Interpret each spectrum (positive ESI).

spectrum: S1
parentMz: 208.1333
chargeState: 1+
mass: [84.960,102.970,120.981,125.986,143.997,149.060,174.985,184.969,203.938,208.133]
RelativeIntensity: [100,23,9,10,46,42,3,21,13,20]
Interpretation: Tentative composition C12H18NO2+. Some main peaks are unassigned, so the spectrum may be mixed. RT 0.3 min.

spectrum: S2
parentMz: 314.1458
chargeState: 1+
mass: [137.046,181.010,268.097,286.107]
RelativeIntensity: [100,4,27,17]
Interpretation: Tentative composition C12H20N5O5+. This ion alone may not settle the call. RT 0.3 min.

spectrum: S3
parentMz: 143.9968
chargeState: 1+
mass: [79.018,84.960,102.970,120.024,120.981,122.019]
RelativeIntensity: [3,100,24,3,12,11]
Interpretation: Reads as inorganic or metal-containing ion. RT 0.3 min.

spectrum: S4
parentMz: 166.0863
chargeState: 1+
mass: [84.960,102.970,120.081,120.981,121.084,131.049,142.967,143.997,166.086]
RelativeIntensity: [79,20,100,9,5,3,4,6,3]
ion: [null,null,"C8H10N+",null,null,null,null,null,"C9H12NO2+ precursor"]
Interpretation: Tentatively Phenylalanine, NC(Cc1ccccc1)C(=O)O (C9H11NO2, [M+H]+). RT 0.5 min.
Structure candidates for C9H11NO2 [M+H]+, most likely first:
  Phenylalanine, NC(Cc1ccccc1)C(=O)O, p=61%
  something else, p=39%

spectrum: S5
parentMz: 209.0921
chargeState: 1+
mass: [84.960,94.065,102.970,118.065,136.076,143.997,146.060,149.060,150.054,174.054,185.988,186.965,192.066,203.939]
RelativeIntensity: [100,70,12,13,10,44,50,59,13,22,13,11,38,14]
ion: [null,"C6H8N+",null,"C8H8N+","C8H10NO+",null,"C9H8NO+","C9H9O2+","C8H8NO2+","C10H8NO2+",null,null,"C10H10NO3+",null]
Interpretation: Composition C10H13N2O3+; not identified further. Likely class: Organooxygen compounds. RT 0.5 min.

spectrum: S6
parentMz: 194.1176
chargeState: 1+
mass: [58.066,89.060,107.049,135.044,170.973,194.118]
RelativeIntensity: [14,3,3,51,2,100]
ion: ["C3H8N+",null,"C7H7O+","C8H7O2+",null,"C11H16NO2+ precursor"]
Interpretation: Tentatively (4-carboxyphenyl)methyl-trimethylazanium, C[N+](C)(C)Cc1ccc(C(=O)O)cc1 (C11H16NO2, [M]+). RT 0.6 min.
Structure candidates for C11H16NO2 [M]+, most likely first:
  (4-carboxyphenyl)methyl-trimethylazanium, C[N+](C)(C)Cc1ccc(C(=O)O)cc1, p=57%
  (3-carboxyphenyl)methyl-trimethylazanium, C[N+](C)(C)Cc1cccc(C(=O)O)c1, p=6%
  something else, p=37%

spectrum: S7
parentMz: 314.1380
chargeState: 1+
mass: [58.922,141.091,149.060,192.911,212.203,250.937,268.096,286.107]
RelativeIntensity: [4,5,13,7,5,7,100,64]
ion: [null,"C8H13O2+","C9H9O2+",null,null,null,"C16H14NO3+","C16H16NO4+"]
Interpretation: [M+H]+ of C18H19NO4; probably Coumarin 314, CCOC(=O)c1cc2cc3c4c(c2oc1=O)CCCN4CCC3 or a near isomer. Likely class: Coumarins and derivatives. RT 0.6 min.
Structure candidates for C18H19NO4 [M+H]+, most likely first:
  Coumarin 314, CCOC(=O)c1cc2cc3c4c(c2oc1=O)CCCN4CCC3, p=46%
  something else, p=54%

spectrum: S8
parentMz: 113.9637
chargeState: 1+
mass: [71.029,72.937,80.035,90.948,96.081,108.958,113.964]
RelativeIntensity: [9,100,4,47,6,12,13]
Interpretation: Reads as iron adduct ion (FeC2H4NO+). RT 0.6 min.

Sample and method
Run details: blank injection
